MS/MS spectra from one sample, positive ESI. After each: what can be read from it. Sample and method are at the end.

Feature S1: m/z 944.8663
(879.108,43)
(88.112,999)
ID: Ion formula probably C60H114NO6+.

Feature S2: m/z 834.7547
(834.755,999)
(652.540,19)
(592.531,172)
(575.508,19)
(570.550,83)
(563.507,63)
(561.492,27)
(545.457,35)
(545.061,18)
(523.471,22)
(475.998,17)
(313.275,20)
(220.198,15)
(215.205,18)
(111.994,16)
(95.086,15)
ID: Ion formula C52H100NO6+; adduct and structure open. A better scan would help confirm this.

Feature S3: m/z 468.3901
(430.098,65)
(283.175,999) (C12H27O7+)
(255.932,75)
(177.113,225)
(177.000,60)
(135.066,58) (C5H11O4+)
(133.086,748)
(89.060,542)
(86.946,59)
(85.022,60)
(63.972,50)
ID: C24H54NO7+; most likely C24H50O7 as [M+NH4]+. No structure assigned. Likely class: Organooxygen compounds.
Possible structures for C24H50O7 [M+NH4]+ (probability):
- Hexaethylene glycol monododecyl ether, CCCCCCCCCCCCOCCOCCOCCOCCOCCOCCO (0.15)
- CCCCCCCCCCC(C)OCCOCCOCCOCCOCCOCCO (in silico) (0.05)
- CCCCCCCC(CCCC)OCCOCCOCCOCCOCCOCCO (0.04)
- other (0.76)

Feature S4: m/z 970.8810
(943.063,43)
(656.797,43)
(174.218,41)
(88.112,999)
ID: Ion formula probably C62H116NO6+.

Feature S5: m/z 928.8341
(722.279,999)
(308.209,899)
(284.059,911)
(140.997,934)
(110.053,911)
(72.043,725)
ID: Ion formula probably C59H110NO6+. Some main peaks are unassigned, so the spectrum may be mixed.

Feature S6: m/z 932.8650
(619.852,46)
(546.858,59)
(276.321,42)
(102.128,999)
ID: Ion formula probably C59H114NO6+. Likely class: Glycerolipids.

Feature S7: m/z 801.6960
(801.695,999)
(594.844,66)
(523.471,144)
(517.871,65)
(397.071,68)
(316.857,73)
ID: Ion formula C49H94NaO6+; adduct and structure open. This ion alone may not settle the call.

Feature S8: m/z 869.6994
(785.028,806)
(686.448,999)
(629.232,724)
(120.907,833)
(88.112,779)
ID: Ion formula C53H98KO6+; adduct and structure open. This ion alone may not settle the call. Some main peaks are unassigned, so the spectrum may be mixed.

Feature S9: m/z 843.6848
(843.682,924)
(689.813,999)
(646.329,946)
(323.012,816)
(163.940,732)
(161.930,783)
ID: Ion formula C51H96KO6+; adduct and structure open. This ion alone may not settle the call. Some main peaks are unassigned, so the spectrum may be mixed.

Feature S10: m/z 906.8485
(330.253,53)
(102.128,999)
(85.101,67) (C6H13+)
(74.097,56)
ID: Ion formula probably C57H112NO6+. Likely class: Glycerolipids.

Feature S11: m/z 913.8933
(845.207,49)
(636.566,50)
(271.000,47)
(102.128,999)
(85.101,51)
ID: By mass alone: 102.128 C6H16N+, 85.101 C6H13+. Formula: undetermined. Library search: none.

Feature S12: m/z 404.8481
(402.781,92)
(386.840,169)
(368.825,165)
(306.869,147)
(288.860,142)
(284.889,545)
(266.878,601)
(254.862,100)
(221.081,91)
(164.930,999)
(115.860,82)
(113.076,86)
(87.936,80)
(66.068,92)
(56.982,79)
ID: Likely inorganic or metal-containing ion.

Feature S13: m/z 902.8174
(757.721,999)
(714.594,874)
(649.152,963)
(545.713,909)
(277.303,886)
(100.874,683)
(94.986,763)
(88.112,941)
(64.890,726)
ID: Ion formula C57H108NO6+; adduct and structure open. Some main peaks are unassigned, so the spectrum may be mixed.

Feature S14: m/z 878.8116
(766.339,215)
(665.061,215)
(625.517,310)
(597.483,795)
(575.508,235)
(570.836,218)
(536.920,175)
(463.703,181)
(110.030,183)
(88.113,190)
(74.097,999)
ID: By mass alone: 88.113 C5H14N+, 74.097 C4H12N+. Formula: undetermined. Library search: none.

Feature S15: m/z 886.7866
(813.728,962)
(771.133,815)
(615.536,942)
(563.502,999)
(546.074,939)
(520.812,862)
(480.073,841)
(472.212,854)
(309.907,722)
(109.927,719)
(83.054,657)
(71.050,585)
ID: C56H104NO6+; most likely C56H100O6 as [M+NH4]+. No structure assigned. Some main peaks are unassigned, so the spectrum may be mixed.

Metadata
Organism or sample type: Homo sapiens
Mass spectrometer: Thermo Q Exactive Orbitrap
Study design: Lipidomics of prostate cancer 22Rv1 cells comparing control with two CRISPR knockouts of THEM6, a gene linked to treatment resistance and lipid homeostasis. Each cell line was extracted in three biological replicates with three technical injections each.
Extract: butanol-methanol 1:1
Genotype: THEM6 knockout 2 (CRISPR)
Material: prostate cancer cells
Strain: 22Rv1
Run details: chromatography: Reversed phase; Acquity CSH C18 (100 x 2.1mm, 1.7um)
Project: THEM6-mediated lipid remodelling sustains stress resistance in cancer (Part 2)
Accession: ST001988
